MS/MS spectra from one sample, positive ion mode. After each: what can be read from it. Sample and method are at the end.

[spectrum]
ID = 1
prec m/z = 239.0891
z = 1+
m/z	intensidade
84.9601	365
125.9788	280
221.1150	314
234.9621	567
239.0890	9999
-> Tentative composition C10H16NaO5+. A better scan would help confirm this. Retention 277 s.

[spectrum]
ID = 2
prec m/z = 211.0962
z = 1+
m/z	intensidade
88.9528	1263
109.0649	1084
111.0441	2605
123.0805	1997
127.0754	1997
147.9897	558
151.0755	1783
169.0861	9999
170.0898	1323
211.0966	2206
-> Losses from the precursor: C2H2O to 169.0861, C2H4O2 to 151.0755. Ion C11H15O4+, likely [M+H]+ of C11H14O4; structure open. Estimated probability 0.84. Retention 278 s.

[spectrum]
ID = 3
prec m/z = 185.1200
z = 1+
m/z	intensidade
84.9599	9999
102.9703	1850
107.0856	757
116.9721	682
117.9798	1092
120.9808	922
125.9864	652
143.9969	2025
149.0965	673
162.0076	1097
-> No formula scored well. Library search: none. Retention 278 s.

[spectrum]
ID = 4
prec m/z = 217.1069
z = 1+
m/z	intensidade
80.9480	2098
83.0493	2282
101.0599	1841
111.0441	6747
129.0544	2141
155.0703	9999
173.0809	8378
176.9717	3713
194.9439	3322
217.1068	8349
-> [M+H]+ of C10H16O5; best candidate, uncertain: Lactone G (AA-DEG), O=C1CCCCC(=O)OCCOCCO1. Estimated probability 0.61. Retention 278 s.
Structure candidates for C10H16O5 [M+H]+, most likely first: Lactone G (AA-DEG), O=C1CCCCC(=O)OCCOCCO1 61%; not listed 39%

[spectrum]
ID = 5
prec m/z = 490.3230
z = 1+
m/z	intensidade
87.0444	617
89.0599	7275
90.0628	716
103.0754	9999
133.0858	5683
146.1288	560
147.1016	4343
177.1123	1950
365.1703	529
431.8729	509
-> Likely COCCOCCOCCOCCOCCOCCOCCOCCOCCOCCO (C21H44O11, [M+NH4]+). Estimated probability 0.75. Retention 279 s.
Structure candidates for C21H44O11 [M+NH4]+, most likely first: COCCOCCOCCOCCOCCOCCOCCOCCOCCOCCO 75%; not listed 25%

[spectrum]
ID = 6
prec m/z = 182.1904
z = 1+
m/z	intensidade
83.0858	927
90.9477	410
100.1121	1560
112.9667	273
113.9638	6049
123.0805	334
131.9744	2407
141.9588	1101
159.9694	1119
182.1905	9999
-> Ion formula C12H24N+; adduct and structure open. Retention 279 s.

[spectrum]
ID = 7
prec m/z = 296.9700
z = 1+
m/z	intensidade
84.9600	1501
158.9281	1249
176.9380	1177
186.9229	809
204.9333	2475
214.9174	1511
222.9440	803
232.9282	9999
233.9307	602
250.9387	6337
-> Reads as inorganic or metal-containing ion. Estimated probability 0.80. Retention 285 s.

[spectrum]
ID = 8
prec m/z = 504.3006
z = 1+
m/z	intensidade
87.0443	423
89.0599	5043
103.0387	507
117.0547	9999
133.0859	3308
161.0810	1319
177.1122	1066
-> Likely COC(=O)COCCOCCOCCOCCOCCOCCOCCOCCOCCO (C21H42O12, [M+NH4]+). Likely class: Carboxylic acids and derivatives. Estimated probability 0.78. Retention 285 s.
Structure candidates for C21H42O12 [M+NH4]+, most likely first: COC(=O)COCCOCCOCCOCCOCCOCCOCCOCCOCCO 78%; not listed 22%

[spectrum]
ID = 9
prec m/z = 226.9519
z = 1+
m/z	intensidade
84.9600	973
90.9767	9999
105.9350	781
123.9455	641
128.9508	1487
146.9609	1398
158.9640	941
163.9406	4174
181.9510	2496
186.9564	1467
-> Reads as inorganic or metal-containing ion. Estimated probability 0.80. Retention 288 s.

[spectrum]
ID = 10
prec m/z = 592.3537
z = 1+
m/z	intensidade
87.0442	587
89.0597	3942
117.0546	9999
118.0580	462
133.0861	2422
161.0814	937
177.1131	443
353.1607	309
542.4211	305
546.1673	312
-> Likely COC(=O)COCCOCCOCCOCCOCCOCCOCCOCCOCCOCCOCCO (C25H50O14, [M+NH4]+). Likely class: Carboxylic acids and derivatives. Estimated probability 0.73. Retention 306 s.
Structure candidates for C25H50O14 [M+NH4]+, most likely first: COC(=O)COCCOCCOCCOCCOCCOCCOCCOCCOCCOCCOCCO 73%; not listed 27%

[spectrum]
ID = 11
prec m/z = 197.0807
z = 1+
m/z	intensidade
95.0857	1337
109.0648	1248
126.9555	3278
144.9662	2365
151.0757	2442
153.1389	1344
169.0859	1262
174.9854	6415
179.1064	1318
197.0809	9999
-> Losses from the precursor: CO to 169.0859, CH2O2 to 151.0757. Ion formula C10H13O4+; adduct and structure open. Retention 307 s.

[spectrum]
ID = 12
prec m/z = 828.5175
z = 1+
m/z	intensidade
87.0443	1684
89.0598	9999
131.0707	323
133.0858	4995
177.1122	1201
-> [M+NH4]+ of C36H74O19; best candidate, uncertain: OCCOCCOCCOCCOCCOCCOCCOCCOCCOCCOCCOCCOCCOCCOCCOCCOCCOCCO. Likely class: Organooxygen compounds. Estimated probability 0.70. Retention 311 s.
Structure candidates for C36H74O19 [M+NH4]+, most likely first: OCCOCCOCCOCCOCCOCCOCCOCCOCCOCCOCCOCCOCCOCCOCCOCCOCCOCCO 70%; not listed 30%

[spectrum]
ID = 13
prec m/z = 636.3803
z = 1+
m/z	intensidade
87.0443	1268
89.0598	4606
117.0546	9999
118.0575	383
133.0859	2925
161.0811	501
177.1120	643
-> Likely COC(=O)COCCOCCOCCOCCOCCOCCOCCOCCOCCOCCOCCOCCO (C27H54O15, [M+NH4]+). Estimated probability 0.73. Retention 314 s.
Structure candidates for C27H54O15 [M+NH4]+, most likely first: COC(=O)COCCOCCOCCOCCOCCOCCOCCOCCOCCOCCOCCOCCO 73%; O=C(O)CCOCCOCCOCCOCCOCCOCCOCCOCCOCCOCCOCCOCCO 6%; not listed 21%

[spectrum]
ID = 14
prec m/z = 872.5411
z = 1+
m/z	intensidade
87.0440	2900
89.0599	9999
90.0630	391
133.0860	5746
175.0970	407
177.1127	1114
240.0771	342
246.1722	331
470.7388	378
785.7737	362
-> Likely OCCOCCOCCOCCOCCOCCOCCOCCOCCOCCOCCOCCOCCOCCOCCOCCOCCOCCOCCO (C38H78O20, [M+NH4]+). Likely class: Organooxygen compounds. Estimated probability 0.73. Retention 317 s.
Structure candidates for C38H78O20 [M+NH4]+, most likely first: OCCOCCOCCOCCOCCOCCOCCOCCOCCOCCOCCOCCOCCOCCOCCOCCOCCOCCOCCO 73%; not listed 27%

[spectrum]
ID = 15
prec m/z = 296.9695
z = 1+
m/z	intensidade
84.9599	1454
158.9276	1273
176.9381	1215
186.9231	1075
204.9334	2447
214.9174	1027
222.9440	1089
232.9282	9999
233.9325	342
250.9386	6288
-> Reads as inorganic or metal-containing ion. Estimated probability 0.80. Retention 319 s.

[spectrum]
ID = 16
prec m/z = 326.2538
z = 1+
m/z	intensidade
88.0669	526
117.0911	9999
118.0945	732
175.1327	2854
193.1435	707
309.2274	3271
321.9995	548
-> Losses from the precursor: NH3 to 309.2274. Tentatively PPG (5), CC(O)COC(C)COC(C)COC(C)COC(C)CO or a related isomer (C15H32O6, [M+NH4]+). Estimated probability 0.56. Retention 324 s.
Structure candidates for C15H32O6 [M+NH4]+, most likely first: PPG (5), CC(O)COC(C)COC(C)COC(C)COC(C)CO 33%; OCCCOCCCOCCCOCCCOCCCO 22%; CC(O)COCC(C)OCC(C)OCC(C)OCC(C)O (in silico) 6%; CC(O)COC(C)COCC(C)OCC(C)OCC(C)O 4%; CC(O)COCC(C)OC(C)COCC(C)OC(C)CO 3%; not listed 32%

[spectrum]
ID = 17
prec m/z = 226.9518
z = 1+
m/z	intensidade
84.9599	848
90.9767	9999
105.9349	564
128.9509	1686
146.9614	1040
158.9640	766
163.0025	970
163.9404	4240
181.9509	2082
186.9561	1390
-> Reads as inorganic or metal-containing ion. Estimated probability 0.80. Retention 327 s.

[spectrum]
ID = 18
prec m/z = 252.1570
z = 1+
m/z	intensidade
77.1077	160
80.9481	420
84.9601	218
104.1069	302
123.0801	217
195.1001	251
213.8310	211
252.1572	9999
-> Tentative composition C12H23NNaO3+. Retention 339 s.

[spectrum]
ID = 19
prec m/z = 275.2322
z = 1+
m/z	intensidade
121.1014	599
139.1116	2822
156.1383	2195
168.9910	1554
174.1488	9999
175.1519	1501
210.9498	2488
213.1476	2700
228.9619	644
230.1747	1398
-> Losses from the precursor: C2H7N to 230.1747. Formula candidates: C14H31N2O3+, score 0.15. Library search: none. Retention 345 s.

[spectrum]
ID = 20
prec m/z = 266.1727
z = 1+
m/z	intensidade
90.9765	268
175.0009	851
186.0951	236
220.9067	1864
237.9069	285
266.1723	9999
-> Tentative composition C13H25NNaO3+. Another ion of the same compound would help confirm this. Retention 356 s.

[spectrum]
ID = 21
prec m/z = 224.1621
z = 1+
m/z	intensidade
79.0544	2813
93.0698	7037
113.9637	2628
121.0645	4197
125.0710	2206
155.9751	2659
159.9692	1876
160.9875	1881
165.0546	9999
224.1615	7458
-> No formula scored well. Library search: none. Retention 360 s.

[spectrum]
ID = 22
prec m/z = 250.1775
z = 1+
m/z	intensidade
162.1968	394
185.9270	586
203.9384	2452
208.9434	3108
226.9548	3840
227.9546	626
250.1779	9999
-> Reads as inorganic or metal-containing ion. Estimated probability 0.80. Retention 361 s.

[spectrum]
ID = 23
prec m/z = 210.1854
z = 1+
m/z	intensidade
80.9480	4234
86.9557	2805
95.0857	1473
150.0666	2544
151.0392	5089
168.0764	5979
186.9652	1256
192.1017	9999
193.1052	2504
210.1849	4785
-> Tentative composition C13H24NO+. The call may need more than this one scan. Much of the strong signal is not assigned to this ion. Retention 364 s.

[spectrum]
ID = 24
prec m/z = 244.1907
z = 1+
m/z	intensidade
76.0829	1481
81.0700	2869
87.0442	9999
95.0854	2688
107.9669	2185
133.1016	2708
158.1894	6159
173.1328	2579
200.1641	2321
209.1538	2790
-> Losses from the precursor: H2O + NH3 to 209.1538, C3H2O3 to 158.1894. Tentative composition C13H26NO3+. Estimated probability 0.90. Retention 365 s.

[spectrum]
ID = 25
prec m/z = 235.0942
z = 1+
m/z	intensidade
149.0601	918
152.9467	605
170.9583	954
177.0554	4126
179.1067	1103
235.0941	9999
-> Tentative composition C11H16NaO4+. Retention 367 s.

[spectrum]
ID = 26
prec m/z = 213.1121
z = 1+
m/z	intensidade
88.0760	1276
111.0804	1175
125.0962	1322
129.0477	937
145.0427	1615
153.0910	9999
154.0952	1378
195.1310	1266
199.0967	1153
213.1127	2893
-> Losses from the precursor: C2H4O2 to 153.0910. Ion C11H17O4+, likely [M+H]+ of C11H16O4; structure open. Estimated probability 0.79. Retention 367 s.

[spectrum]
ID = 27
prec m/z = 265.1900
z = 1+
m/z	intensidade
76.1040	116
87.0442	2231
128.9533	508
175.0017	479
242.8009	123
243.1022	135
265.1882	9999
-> Ion C13H26N2NaO2+, likely [M+Na]+ of C13H26N2O2; structure open. Another ion of the same compound would help confirm this. Estimated probability 0.80. Retention 374 s.

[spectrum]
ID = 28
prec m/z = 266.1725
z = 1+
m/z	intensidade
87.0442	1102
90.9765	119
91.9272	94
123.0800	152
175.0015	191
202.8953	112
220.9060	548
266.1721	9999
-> Tentative composition C13H25NNaO3+. Another ion of the same compound would help confirm this. Estimated probability 0.76. Retention 376 s.

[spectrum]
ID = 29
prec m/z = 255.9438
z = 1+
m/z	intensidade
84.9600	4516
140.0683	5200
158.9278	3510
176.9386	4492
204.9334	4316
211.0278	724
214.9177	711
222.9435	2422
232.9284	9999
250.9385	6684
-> Reads as inorganic or metal-containing ion. Estimated probability 0.80. Retention 388 s.

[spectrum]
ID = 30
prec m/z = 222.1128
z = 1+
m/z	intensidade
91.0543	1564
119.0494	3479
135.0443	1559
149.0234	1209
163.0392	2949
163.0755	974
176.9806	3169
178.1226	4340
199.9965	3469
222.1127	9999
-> Losses from the precursor: CO2 to 178.1226, C3H9N to 163.0392. Tentative composition C12H16NO3+. Estimated probability 0.69. Retention 390 s.

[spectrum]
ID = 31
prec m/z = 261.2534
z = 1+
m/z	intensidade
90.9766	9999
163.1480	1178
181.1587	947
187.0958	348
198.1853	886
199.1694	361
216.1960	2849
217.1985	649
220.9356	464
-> Losses from the precursor: C2H7N to 216.1960. No formula scored well. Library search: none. Retention 409 s.

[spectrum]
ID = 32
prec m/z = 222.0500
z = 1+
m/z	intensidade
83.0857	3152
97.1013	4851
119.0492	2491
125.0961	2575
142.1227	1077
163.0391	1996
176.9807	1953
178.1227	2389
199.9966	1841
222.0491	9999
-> Tentative composition C8H17BrNO+. The call may need more than this one scan. Retention 418 s.

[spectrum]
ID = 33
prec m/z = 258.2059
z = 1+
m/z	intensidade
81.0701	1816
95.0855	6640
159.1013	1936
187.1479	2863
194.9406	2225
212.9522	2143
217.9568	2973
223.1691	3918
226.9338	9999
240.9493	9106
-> Losses from the precursor: H2O + NH3 to 223.1691. Tentative composition C14H28NO3+. Much of the strong signal is not assigned to this ion. Retention 423 s.

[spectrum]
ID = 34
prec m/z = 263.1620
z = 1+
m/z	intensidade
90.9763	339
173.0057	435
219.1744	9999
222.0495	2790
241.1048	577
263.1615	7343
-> Tentative composition C14H24NaO3+. Another ion of the same compound would help confirm this. Retention 423 s.

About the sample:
Instrument: Q Exactive
Run details: method: positive mode; run type: blank
Title: Marine DOM Hawaii K-Bay Survey
Keywords: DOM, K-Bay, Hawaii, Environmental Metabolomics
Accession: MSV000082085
